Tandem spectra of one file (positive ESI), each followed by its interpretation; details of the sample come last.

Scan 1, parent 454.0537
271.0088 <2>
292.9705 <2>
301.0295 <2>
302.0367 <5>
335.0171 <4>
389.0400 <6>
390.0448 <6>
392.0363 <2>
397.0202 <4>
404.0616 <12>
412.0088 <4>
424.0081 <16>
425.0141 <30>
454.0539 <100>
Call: Formula candidates: C23H18Cl2N3OS+, score 0.24. tR 306 s.

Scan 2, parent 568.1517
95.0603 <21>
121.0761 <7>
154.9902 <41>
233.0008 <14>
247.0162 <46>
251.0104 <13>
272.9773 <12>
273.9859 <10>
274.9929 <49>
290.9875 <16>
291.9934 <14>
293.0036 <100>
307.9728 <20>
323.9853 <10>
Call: Low-mass fragments fit 121.0761 C7H9N2+, 95.0603 C5H7N2+. tR 307 s.

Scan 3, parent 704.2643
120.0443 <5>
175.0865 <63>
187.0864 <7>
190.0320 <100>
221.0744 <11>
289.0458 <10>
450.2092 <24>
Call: No confident match or formula. tR 308 s.

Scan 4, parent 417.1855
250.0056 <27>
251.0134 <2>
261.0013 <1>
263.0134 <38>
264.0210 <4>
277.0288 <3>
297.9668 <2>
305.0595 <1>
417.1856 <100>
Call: Tentative composition C24H31Cl2N2+. Confidence 0.54. tR 308 s.
Peak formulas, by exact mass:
417.1856 = C24H31Cl2N2+ precursor
277.0288 = C14H11Cl2N2+
263.0134 = C13H9Cl2N2+
251.0134 = C12H9Cl2N2+
250.0056 = C12H8Cl2N2+•

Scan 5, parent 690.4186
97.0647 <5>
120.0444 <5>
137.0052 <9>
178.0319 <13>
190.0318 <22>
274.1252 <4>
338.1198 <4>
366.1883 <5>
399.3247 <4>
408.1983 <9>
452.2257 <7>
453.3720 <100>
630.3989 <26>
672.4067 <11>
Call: Precursor loses H2O to 672.4067, C2H4O2 to 630.3989. Low-mass fragments fit 97.0647 C6H9O+. tR 309 s.

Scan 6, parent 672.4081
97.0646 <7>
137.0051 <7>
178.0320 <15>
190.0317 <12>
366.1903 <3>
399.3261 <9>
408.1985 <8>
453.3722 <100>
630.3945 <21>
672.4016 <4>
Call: Formula candidates: C36H59NNaO9+, score 0.33. tR 309 s.

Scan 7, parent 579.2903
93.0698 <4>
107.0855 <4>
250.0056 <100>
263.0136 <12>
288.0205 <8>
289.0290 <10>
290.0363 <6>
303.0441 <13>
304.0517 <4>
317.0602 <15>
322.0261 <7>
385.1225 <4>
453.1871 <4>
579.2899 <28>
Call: Formula candidates: C29H43N2O10+, score 0.15. tR 314 s.

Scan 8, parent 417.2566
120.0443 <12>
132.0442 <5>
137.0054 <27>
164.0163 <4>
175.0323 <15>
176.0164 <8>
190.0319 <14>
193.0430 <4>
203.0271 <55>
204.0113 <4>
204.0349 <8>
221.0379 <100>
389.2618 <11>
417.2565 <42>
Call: Likely formula C24H36N2O2S ([M+H]+, ion C24H37N2O2S+). Confidence 0.87. tR 318 s.
Peak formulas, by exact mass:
417.2565 = C24H37N2O2S+ precursor
389.2618 = C23H37N2OS+
204.0113 = C10H6NO2S+
203.0271 = C10H7N2OS+
193.0430 = C9H9N2OS+
190.0319 = C10H8NOS+
176.0164 = C9H6NOS+
175.0323 = C9H7N2S+
137.0054 = C7H5OS+
132.0442 = C8H6NO+
120.0443 = C7H6NO+

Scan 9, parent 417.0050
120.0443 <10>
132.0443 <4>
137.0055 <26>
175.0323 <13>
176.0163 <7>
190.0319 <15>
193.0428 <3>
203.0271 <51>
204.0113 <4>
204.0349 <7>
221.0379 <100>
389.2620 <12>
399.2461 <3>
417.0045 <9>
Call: Formula candidates: C14H13N2O9S2+, score 0.51. Top candidate: [M+H]+ of C14H12N2O9S2. If C14H13N2O9S2+: peaks explained: 221.0379 C10H9N2O2S+, 203.0271 C10H7N2OS+, 190.0319 C10H8NOS+, 176.0163 C9H6NOS+, 175.0323 C9H7N2S+, 137.0055 C7H5OS+, 120.0443 C7H6NO+. tR 318 s.

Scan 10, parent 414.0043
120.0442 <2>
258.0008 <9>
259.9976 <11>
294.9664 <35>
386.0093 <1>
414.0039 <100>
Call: Composition C20H12Cl2N3OS+; not identified further. What was isolated is the M+2 isotope of that ion. tR 319 s.

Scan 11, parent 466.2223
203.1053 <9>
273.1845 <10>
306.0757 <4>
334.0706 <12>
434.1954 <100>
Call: Tentative composition C27H32NO6+. Confidence 0.68. tR 321 s.
Peak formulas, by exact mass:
434.1954 = C26H28NO5+
306.0757 = C18H12NO4+
273.1845 = C18H25O2+

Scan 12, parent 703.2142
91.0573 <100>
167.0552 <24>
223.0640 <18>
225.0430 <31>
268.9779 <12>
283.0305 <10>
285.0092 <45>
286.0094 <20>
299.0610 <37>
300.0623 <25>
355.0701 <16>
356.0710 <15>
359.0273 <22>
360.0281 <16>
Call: Likely siloxane background ion. Confidence 0.95. tR 323 s.

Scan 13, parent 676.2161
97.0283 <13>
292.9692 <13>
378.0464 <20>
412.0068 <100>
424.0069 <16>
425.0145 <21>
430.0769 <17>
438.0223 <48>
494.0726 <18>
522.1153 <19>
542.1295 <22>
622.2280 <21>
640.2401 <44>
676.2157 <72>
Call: Precursor loses HCl to 640.2401. Low-mass fragments fit 97.0283 C5H5O2+. tR 324 s.

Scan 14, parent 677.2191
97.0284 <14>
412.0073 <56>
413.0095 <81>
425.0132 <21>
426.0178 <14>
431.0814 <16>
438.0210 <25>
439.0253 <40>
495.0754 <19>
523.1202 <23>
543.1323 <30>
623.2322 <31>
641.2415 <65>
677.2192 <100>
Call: Precursor loses HCl to 641.2415. Low-mass fragments fit 97.0284 C5H5O2+. tR 325 s.

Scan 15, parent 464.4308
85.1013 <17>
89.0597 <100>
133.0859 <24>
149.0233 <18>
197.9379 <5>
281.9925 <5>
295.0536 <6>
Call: Tentative composition C26H58NO5+. Confidence 0.63. tR 328 s.
Structure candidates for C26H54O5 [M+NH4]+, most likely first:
2-[2-[2-(2-octadecoxyethoxy)ethoxy]ethoxy]ethanol, CCCCCCCCCCCCCCCCCCOCCOCCOCCOCCO 0.20
something else 0.80
Peak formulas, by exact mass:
85.1013 = C6H13+

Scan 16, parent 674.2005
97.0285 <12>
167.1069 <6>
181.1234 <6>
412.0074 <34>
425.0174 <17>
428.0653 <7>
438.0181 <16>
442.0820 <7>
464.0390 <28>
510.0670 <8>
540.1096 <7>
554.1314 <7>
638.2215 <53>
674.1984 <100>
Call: Precursor loses HCl to 638.2215. Low-mass fragments fit 97.0285 C5H5O2+. tR 332 s.

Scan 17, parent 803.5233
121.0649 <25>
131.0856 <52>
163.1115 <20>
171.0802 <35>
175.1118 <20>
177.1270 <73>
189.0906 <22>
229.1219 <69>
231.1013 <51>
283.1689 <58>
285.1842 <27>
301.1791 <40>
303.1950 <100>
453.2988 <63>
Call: Low-mass fragments fit 131.0856 C10H11+, 121.0649 C8H9O+. tR 333 s.

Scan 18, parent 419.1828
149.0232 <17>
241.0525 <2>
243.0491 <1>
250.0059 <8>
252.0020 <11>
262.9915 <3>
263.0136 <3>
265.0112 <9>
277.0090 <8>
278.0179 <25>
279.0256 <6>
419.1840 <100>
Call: Formula candidates: C19H32O8P+, score 0.34. tR 334 s.

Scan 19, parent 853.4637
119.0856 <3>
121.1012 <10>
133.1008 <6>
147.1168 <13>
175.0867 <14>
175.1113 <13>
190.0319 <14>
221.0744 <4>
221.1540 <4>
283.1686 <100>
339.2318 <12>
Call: Low-mass fragments fit 147.1168 C11H15+, 133.1008 C10H13+, 121.1012 C9H13+. tR 336 s.

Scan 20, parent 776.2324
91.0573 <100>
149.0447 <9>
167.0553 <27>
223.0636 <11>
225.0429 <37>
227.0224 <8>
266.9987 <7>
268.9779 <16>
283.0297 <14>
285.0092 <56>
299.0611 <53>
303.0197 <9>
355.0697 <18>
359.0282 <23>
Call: Likely siloxane background ion. Confidence 0.95. tR 342 s.

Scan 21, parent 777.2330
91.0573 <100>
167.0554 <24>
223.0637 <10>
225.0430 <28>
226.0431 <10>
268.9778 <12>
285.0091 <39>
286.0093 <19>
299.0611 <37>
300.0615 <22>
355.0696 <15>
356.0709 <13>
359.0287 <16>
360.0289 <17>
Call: Likely siloxane background ion. Confidence 0.95. tR 342 s.

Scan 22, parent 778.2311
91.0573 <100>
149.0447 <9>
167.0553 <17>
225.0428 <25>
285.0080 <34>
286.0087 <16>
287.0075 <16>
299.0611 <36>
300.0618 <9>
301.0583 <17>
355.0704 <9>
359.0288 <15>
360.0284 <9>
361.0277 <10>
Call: Likely siloxane background ion. Confidence 0.95. tR 343 s.

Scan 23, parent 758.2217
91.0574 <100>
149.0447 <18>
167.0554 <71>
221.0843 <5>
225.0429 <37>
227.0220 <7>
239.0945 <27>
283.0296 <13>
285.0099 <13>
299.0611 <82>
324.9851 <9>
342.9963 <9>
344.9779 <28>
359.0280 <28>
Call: Likely siloxane background ion. Confidence 0.95. tR 347 s.

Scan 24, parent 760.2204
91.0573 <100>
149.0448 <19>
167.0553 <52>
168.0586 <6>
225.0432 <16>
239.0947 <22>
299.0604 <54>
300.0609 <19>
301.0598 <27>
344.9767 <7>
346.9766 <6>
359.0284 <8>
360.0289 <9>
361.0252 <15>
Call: Likely siloxane background ion. Confidence 0.95. tR 348 s.

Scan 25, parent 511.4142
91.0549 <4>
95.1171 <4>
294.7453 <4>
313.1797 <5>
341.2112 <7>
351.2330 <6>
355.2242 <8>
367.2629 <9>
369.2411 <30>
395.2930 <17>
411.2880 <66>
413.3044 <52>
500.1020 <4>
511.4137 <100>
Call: Formula candidates: C34H55O3+, score 0.84. Top candidate: [M+H]+ of C34H54O3. If C34H55O3+: peaks explained: 413.3044 C27H41O3+, 411.2880 C27H39O3+, 395.2930 C27H39O2+, 369.2411 C24H33O3+, 367.2629 C25H35O2+, 341.2112 C22H29O3+, 313.1797 C20H25O3+, 91.0549 C7H7+. tR 352 s.

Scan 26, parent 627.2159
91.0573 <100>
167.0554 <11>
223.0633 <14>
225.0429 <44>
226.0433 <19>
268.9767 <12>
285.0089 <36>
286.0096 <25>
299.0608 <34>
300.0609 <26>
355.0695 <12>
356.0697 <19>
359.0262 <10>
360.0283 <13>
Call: Likely siloxane background ion. Confidence 0.95. tR 355 s.

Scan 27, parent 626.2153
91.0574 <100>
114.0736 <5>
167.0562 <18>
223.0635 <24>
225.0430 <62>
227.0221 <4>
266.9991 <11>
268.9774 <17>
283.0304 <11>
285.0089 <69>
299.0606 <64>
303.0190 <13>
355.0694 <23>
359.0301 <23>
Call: Likely siloxane background ion. Confidence 0.95. tR 356 s.

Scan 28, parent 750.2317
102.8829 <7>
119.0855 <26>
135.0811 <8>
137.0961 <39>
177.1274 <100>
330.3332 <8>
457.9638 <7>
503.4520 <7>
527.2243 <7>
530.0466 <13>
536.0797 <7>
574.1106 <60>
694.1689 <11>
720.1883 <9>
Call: Precursor loses C4H8 to 694.1689. Low-mass fragments fit 137.0961 C9H13O+, 135.0811 C9H11O+, 119.0855 C9H11+. tR 358 s.

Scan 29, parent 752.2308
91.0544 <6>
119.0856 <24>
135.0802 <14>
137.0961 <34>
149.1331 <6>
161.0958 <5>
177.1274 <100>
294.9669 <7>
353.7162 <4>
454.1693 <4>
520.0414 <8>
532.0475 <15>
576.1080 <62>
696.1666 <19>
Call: Precursor loses C4H8 to 696.1666. Low-mass fragments fit 149.1331 C11H17+, 137.0961 C9H13O+, 119.0856 C9H11+, 91.0544 C7H7+. tR 359 s.

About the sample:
Organism: Pseudomonas
Instrument: Q Exactive
Study design: Bioactivity-guided fractionation of a crude Pseudomonas extract. The extract was separated by solid-phase extraction steps and numbered fractions, which were analysed by LC-MS/MS.
Preparation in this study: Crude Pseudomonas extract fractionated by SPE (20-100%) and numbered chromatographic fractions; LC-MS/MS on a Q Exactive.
Method: collision energy 40
Fraction: 21
Project: Fractions Pseudomonas
